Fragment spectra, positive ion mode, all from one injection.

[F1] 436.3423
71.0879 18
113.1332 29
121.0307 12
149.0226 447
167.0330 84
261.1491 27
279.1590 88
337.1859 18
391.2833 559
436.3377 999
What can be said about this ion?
Neutral losses: C2H7N to 391.2833. Low-mass fragments fit 113.1332 C8H17+. Eluted at 244 s.

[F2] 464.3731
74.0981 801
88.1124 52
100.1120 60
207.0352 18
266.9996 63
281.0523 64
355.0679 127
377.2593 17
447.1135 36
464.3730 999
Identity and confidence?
Tentative composition C28H50NO4+. A better scan would help confirm this. Eluted at 244 s.

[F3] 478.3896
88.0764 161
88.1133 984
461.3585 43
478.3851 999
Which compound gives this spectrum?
Formula candidates: C29H52NO4+ (score 0.61, explains 82%). Under C29H52NO4+: fragment formulas: 88.1133 C5H14N+, 88.0764 C4H10NO+. Eluted at 244 s.

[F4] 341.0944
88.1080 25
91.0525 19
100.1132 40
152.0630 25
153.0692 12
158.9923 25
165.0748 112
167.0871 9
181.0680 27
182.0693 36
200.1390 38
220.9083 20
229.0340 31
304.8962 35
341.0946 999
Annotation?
C19H18O4P+; most likely C19H17O4P as [M+H]+. No structure assigned. Eluted at 246 s.

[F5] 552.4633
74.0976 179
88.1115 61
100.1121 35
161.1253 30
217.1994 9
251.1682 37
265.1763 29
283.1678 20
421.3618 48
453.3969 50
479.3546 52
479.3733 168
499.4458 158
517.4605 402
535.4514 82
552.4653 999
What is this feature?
Low-mass fragments fit 100.1121 C6H14N+, 88.1115 C5H14N+, 74.0976 C4H12N+. Eluted at 246 s.

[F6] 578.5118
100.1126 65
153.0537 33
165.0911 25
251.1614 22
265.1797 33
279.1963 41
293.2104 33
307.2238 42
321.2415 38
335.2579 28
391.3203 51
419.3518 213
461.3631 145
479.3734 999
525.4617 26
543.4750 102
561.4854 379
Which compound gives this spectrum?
Tentative composition C36H68NO4+. A better scan would help confirm this. Eluted at 246 s.

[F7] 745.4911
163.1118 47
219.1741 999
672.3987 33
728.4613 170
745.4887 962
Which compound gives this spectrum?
Tentatively CC(C)(C)c1cc(Cn2c(=O)n(Cc3cc(C(C)(C)C)c(O)c(C(C)(C)C)c3)c(=O)n(Cc3cc(C(C)(C)C)c(O)c(C(C)(C)C)c3)c2=O)ccc1O (C44H61N3O6, [M+NH4]+). Likely class: Benzene and substituted derivatives. (p = 0.67). Eluted at 247 s.
Possible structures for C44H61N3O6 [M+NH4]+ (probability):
  CC(C)(C)c1cc(Cn2c(=O)n(Cc3cc(C(C)(C)C)c(O)c(C(C)(C)C)c3)c(=O)n(Cc3cc(C(C)(C)C)c(O)c(C(C)(C)C)c3)c2=O)ccc1O, p=67%
  something else, p=33%
Peak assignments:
  163.1118: C11H15O+
  219.1741: C15H23O+
  728.4613: C44H62N3O6+
  745.4887: C44H65N4O6+ (precursor)

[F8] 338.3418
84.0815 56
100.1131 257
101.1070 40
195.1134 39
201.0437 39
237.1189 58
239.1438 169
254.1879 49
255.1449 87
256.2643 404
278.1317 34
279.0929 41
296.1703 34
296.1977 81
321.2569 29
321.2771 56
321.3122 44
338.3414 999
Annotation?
C22H44NO+; most likely C22H43NO as [M+H]+. No structure assigned. (p = 0.76). Eluted at 248 s.
Possible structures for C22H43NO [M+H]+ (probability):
  N-cyclohexylhexadecanamide, CCCCCCCCCCCCCCCC(=O)NC1CCCCC1, p=21%
  something else, p=79%
Peak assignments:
  84.0815: C5H10N+
  100.1131: C6H14N+
  256.2643: C16H34NO+
  338.3414: C22H44NO+ (precursor)

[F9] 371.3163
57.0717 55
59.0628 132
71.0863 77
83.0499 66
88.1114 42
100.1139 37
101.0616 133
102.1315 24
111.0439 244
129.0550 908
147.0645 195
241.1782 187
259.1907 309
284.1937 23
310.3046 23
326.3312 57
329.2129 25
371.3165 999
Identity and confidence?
C22H43O4+; most likely C22H42O4 as [M+H]+. No structure assigned. Likely class: Fatty Acyls. A better scan would help confirm this. (p = 0.92). Eluted at 249 s.
Possible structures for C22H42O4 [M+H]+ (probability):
  Dioctyl adipate, CCCCCCCCOC(=O)CCCCC(=O)OCCCCCCCC, p=30%
  Di(2-ethylhexyl) adipate, CCCCC(CC)COC(=O)CCCCC(=O)OCC(CC)CCCC, p=24%
  something else, p=46%
Peak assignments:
  71.0863: C5H11+
  83.0499: C5H7O+
  111.0439: C6H7O2+
  129.0550: C6H9O3+
  147.0645: C6H11O4+
  259.1907: C14H27O4+
  371.3165: C22H43O4+ (precursor)

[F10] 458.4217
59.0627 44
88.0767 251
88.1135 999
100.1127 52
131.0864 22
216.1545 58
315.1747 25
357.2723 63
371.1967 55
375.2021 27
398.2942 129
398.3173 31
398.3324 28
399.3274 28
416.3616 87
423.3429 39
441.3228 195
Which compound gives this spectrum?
Low-mass fragments fit 100.1127 C6H14N+, 88.0767 C4H10NO+. Eluted at 249 s.

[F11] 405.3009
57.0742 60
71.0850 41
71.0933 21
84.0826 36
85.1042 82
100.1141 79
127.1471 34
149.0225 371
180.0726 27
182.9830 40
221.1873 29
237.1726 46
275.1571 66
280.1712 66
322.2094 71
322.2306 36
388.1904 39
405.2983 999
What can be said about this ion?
The ion is C25H41O4+. Eluted at 251 s.

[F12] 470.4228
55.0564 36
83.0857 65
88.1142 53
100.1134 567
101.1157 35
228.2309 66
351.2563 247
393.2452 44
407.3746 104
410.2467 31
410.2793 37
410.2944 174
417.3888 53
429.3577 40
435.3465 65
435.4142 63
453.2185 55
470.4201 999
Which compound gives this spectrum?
The ion is C28H56NO4+. A better scan would help confirm this. Eluted at 251 s.

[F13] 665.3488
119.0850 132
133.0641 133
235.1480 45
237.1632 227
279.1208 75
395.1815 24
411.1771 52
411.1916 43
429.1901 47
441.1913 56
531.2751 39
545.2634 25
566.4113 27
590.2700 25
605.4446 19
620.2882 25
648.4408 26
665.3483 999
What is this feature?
Neutral losses: C2H7N to 620.2882. Low-mass fragments fit 119.0850 C9H11+. Eluted at 252 s.

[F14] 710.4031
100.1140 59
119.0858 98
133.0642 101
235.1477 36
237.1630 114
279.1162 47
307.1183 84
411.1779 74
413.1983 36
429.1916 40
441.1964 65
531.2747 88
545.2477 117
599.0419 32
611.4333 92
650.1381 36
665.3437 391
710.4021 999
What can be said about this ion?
Neutral losses: C2H7N to 665.3437. Low-mass fragments fit 119.0858 C9H11+. Eluted at 252 s.

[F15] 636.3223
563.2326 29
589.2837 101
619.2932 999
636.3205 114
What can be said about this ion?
Neutral losses: NH3 to 619.2932. Formula candidates: C42H42N3O3+ (score 0.12, explains 100%). Eluted at 254 s.

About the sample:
Run type: pooled QC
Method: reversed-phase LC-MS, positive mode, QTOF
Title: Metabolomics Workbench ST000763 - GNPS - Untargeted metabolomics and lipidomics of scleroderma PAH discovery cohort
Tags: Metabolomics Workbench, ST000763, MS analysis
